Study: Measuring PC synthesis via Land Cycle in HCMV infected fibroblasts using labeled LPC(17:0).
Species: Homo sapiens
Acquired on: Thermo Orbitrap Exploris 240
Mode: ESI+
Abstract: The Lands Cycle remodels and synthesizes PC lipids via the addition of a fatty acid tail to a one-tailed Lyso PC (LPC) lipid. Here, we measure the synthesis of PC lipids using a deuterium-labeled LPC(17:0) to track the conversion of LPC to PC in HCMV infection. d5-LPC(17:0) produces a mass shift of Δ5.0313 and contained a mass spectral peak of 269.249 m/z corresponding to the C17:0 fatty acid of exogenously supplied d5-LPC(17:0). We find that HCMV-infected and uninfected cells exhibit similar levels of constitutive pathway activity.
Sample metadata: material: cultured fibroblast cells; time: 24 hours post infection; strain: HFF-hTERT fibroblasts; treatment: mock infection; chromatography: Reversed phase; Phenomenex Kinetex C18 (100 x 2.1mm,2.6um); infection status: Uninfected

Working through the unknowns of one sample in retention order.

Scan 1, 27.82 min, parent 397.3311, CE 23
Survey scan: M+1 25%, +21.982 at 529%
strong (>30%): 397.3309 [precursor]
medium (5-30%): 57.0699 [C4H9+] 81.0699 [C6H9+] 99.0804 [C6H11O+] 102.1128 109.1012 [C8H13+] 127.1121 [C8H15O+] 155.1431 [C10H19O+] 202.0894 228.9615
Annotation: Tentative composition C24H45O4+.
Ranked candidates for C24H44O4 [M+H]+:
- CCCCC(CC)C(=O)OCC1CCC(COC(=O)C(CC)CCCC)CC1: 30%
- bis(2-ethylhexyl) cyclohexane-1,2-dicarboxylate, CCCCC(CC)COC(=O)C1CCCCC1C(=O)OCC(CC)CCCC: 5%
- [(1S,2S)-2-(octanoyloxymethyl)cyclohexyl]methyl octanoate, CCCCCCCC(=O)OCC1CCCCC1COC(=O)CCCCCCC: 3%
- CCCCC(CC)C(=O)OCC1CCCCC1COC(=O)C(CC)CCCC: 3%
- not listed: 59%

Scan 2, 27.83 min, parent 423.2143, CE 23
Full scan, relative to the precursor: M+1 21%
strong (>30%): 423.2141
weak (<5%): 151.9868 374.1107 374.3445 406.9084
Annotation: Tentative composition C24H32NaO5+. This ion alone may not settle the call.

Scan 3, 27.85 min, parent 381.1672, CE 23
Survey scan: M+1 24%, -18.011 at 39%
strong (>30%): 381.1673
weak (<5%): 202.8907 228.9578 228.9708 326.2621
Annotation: Tentative composition C21H26NaO5+. This ion alone may not settle the call.

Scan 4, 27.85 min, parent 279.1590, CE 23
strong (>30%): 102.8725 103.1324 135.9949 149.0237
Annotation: Likely formula C16H22O4 ([M+H]+, ion C16H23O4+). The spectrum may be mixed.

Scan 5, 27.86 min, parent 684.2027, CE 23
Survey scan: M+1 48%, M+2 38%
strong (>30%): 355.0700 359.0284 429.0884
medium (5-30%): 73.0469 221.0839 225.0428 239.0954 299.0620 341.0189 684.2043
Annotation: Reads as siloxane background ion.

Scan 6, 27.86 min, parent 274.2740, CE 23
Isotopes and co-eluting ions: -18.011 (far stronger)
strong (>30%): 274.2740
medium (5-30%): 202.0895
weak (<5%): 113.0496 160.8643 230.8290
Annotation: Tentative composition C16H36NO2+.

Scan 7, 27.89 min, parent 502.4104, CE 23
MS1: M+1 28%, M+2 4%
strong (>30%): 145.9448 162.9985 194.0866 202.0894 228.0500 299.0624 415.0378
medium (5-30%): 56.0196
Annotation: Reads as siloxane background ion. This scan alone may not settle the call.

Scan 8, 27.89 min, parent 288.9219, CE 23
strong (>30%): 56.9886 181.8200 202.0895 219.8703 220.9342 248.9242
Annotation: Reads as inorganic or metal-containing ion.

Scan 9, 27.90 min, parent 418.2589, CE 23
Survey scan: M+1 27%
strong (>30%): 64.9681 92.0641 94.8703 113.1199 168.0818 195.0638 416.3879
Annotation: Tentative composition C24H36NO5+. This scan alone may not settle the call. Much of the strong signal is not assigned to this ion.

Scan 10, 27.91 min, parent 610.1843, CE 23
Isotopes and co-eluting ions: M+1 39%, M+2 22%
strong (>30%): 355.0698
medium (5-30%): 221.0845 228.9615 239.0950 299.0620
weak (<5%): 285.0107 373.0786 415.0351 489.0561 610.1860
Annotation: Reads as siloxane background ion.

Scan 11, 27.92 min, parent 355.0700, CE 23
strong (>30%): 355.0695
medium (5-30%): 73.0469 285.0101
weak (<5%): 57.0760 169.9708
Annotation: Reads as siloxane background ion. This scan alone may not settle the call.

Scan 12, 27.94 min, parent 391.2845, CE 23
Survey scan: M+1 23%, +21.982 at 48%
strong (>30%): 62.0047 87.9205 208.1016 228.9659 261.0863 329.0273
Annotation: Tentative composition C24H39O4+. This ion alone may not settle the call. Much of the strong signal is not assigned to this ion.

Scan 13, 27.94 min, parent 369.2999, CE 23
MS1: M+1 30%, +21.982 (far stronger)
strong (>30%): 369.2995 [precursor]
medium (5-30%): 57.0699 [C4H9+] 81.0700 [C6H9+] 127.1117 [C8H15O+] 202.0895
weak (<5%): 50.9152 106.8890 134.1355 140.0308 179.2137
Annotation: Tentative composition C22H41O4+.
Ranked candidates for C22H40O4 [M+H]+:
- [2-(2-propylpentanoyloxy)cyclohexyl] 2-propylpentanoate, CCCC(CCC)C(=O)OC1CCCCC1OC(=O)C(CCC)CCC: 12%
- [3-(2-methylheptanoyloxy)cyclohexyl] 2-methylheptanoate, CCCCCC(C)C(=O)OC1CCCC(OC(=O)C(C)CCCCC)C1: 8%
- (4-octanoyloxycyclohexyl) octanoate, CCCCCCCC(=O)OC1CCC(OC(=O)CCCCCCC)CC1: 8%
- [2-(2-ethylhexanoyloxy)cyclohexyl] 2-ethylhexanoate, CCCCC(CC)C(=O)OC1CCCCC1OC(=O)C(CC)CCCC: 7%
- [2-(2-methylheptanoyloxy)cyclohexyl] 2-methylheptanoate, CCCCCC(C)C(=O)OC1CCCCC1OC(=O)C(C)CCCCC: 7%
- not listed: 58%

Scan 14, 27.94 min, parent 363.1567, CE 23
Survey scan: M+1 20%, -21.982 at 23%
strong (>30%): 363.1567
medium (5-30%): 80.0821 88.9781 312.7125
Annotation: Tentative composition C21H24NaO4+. This ion alone may not settle the call.

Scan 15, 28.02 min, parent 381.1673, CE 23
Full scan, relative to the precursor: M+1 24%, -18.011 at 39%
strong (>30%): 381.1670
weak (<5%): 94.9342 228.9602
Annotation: Tentative composition C21H26NaO5+. This ion alone may not settle the call.

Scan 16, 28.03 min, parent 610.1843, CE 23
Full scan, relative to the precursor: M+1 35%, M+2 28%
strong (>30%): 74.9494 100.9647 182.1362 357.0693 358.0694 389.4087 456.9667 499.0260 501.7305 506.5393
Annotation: Reads as siloxane background ion. This scan alone may not settle the call.

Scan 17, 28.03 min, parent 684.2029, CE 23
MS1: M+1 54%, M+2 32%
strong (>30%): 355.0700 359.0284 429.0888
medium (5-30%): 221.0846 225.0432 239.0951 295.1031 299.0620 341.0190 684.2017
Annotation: Reads as siloxane background ion.

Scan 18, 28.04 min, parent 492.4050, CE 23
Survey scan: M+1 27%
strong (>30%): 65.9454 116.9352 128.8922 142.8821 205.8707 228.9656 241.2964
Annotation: Tentative composition C30H54NO4+. This scan alone may not settle the call. Much of the strong signal is not assigned to this ion.

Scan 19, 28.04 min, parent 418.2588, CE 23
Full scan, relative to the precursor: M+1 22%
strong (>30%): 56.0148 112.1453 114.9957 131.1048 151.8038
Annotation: Tentative composition C24H36NO5+. This scan alone may not settle the call. Much of the strong signal is not assigned to this ion.

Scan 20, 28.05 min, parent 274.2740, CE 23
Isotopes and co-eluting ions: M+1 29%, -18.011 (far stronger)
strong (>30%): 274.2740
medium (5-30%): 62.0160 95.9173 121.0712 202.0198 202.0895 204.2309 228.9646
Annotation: Tentative composition C16H36NO2+.

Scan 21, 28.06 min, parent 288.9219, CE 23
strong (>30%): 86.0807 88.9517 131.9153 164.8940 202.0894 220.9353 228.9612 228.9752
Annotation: Reads as inorganic or metal-containing ion.

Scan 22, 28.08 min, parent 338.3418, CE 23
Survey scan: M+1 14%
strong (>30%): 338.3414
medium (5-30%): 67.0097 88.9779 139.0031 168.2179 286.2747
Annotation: Tentative composition C22H44NO+. This scan alone may not settle the call.

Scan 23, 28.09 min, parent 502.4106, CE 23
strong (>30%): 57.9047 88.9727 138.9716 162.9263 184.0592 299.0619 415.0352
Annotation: Reads as siloxane background ion. This scan alone may not settle the call. The spectrum may be mixed.

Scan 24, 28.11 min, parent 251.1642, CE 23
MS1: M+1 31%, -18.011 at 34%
strong (>30%): 135.0804 [C9H11O+] 251.1644 [precursor]
medium (5-30%): 241.0921
Annotation: The ion is C15H23O3+. This scan alone may not settle the call.

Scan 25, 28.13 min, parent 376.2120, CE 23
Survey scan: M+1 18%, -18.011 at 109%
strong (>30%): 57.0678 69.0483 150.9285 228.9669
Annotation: Tentative composition C21H30NO5+. This scan alone may not settle the call. Much of the strong signal is not assigned to this ion.

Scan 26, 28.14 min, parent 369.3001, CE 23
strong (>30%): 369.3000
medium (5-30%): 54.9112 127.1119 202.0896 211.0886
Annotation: Tentative composition C22H41O4+. This scan alone may not settle the call. The spectrum may be mixed.

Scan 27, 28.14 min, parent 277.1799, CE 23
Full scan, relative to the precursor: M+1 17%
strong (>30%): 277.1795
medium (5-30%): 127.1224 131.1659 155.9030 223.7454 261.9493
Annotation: Tentative composition C17H25O3+. This scan alone may not settle the call.

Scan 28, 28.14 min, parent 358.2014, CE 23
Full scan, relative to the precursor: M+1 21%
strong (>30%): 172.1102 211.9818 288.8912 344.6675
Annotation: Tentative composition C21H28NO4+. Much of the strong signal is not assigned to this ion.

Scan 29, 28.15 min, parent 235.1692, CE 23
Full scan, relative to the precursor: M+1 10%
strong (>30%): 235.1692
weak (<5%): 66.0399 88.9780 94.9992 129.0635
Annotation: The ion is C15H23O2+. This scan alone may not settle the call.

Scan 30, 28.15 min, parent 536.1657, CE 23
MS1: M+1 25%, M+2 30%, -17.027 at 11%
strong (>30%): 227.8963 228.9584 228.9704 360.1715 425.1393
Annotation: Reads as siloxane background ion. This scan alone may not settle the call.

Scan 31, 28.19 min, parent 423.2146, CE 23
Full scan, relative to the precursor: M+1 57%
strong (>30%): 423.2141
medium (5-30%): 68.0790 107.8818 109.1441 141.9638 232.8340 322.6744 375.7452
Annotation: Tentative composition C24H32NaO5+. This ion alone may not settle the call.

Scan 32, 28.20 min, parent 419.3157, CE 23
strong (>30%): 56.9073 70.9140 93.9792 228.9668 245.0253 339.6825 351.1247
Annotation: Tentative composition C26H43O4+. This scan alone may not settle the call. Much of the strong signal is not assigned to this ion. The spectrum may be mixed.

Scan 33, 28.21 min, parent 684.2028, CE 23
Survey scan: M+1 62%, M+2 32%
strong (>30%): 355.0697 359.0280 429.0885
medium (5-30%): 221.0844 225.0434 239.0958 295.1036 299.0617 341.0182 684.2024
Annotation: Reads as siloxane background ion.

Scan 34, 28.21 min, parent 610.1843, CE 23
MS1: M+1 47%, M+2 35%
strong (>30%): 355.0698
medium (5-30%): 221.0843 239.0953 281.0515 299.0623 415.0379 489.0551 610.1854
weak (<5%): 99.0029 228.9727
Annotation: Reads as siloxane background ion.
